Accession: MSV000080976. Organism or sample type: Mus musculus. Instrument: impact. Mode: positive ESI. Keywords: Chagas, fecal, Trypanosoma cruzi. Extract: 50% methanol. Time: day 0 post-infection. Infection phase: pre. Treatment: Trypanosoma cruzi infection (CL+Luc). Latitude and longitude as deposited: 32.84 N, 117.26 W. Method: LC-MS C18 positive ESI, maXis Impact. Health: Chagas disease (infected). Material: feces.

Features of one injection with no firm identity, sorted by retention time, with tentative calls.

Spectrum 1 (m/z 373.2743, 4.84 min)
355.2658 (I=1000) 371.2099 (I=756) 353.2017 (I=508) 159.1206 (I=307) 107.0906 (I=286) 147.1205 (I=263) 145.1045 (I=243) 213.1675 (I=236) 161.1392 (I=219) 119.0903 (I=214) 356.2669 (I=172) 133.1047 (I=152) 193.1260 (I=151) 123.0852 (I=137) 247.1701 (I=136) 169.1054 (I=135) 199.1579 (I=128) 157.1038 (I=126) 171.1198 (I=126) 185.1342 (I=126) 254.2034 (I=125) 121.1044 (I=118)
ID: Composition C24H37O3+; not identified further. Some main peaks are unassigned, so the spectrum may be mixed.

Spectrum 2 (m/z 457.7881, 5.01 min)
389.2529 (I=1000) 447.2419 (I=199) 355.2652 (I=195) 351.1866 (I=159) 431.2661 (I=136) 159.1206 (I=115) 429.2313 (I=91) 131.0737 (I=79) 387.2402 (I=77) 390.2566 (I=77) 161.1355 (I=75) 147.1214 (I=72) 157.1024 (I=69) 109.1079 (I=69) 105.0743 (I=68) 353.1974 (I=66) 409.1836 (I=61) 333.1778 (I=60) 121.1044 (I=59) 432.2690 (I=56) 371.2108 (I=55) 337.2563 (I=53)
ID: No annotation.

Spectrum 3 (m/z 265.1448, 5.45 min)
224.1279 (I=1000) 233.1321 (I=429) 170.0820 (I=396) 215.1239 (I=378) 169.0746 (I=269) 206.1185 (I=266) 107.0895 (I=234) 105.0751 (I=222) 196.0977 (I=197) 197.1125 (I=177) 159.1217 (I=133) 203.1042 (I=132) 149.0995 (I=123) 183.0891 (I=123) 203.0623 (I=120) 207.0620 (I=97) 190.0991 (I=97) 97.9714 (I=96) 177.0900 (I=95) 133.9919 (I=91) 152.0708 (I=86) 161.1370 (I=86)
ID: Best ion formula, uncertain: C15H21O4+. This spectrum alone may not be enough to confirm it. Some main peaks are unassigned, so the spectrum may be mixed.

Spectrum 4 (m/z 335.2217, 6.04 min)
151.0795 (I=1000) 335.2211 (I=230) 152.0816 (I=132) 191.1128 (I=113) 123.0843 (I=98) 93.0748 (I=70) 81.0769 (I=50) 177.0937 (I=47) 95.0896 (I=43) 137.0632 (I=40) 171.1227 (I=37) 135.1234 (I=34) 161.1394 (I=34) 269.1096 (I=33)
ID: Best ion formula, uncertain: C20H31O4+. This spectrum alone may not be enough to confirm it. Some main peaks are unassigned, so the spectrum may be mixed.

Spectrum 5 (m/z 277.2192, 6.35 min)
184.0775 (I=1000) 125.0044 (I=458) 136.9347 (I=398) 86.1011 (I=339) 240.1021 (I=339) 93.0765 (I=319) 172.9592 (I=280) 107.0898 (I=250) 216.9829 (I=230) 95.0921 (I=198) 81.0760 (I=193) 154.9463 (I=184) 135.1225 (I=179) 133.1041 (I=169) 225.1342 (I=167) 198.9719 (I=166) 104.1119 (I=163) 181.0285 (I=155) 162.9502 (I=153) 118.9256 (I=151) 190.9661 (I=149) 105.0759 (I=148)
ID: Best ion formula, uncertain: C18H29O2+. Some main peaks are unassigned, so the spectrum may be mixed.

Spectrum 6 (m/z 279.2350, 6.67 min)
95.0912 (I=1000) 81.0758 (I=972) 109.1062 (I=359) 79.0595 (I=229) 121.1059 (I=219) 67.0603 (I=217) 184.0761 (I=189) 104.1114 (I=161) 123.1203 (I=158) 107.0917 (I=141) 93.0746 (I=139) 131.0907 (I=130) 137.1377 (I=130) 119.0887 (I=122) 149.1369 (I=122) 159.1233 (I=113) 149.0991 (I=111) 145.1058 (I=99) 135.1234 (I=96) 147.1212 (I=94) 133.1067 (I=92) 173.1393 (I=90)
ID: Composition C18H31O2+; not identified further. Possibly formed in the source. Some main peaks are unassigned, so the spectrum may be mixed.

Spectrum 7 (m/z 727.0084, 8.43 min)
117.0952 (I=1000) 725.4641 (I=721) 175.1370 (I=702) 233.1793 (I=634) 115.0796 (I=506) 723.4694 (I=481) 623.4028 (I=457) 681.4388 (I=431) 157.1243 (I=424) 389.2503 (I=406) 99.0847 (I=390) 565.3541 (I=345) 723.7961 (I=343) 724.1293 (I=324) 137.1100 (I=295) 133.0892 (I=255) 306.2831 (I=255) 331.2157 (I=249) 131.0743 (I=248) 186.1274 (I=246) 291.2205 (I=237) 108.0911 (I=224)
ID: Unassigned.

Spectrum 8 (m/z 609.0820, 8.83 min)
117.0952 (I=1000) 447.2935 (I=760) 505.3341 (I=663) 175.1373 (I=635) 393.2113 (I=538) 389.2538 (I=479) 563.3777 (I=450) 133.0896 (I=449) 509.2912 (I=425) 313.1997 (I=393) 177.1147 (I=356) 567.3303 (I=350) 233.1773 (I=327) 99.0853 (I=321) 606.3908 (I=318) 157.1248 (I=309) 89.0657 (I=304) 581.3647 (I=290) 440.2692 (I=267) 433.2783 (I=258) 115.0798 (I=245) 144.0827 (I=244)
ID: Unassigned.

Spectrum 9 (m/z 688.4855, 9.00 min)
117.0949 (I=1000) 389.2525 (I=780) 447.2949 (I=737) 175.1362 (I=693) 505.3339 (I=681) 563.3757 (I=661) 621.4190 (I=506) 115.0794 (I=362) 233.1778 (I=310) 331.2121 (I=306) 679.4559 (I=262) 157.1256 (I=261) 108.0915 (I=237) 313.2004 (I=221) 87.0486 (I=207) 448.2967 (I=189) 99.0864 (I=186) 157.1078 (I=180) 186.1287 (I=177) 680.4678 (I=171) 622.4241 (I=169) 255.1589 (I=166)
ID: Best ion formula, uncertain: C33H70NO13+. This spectrum alone may not be enough to confirm it. Some main peaks are unassigned, so the spectrum may be mixed.
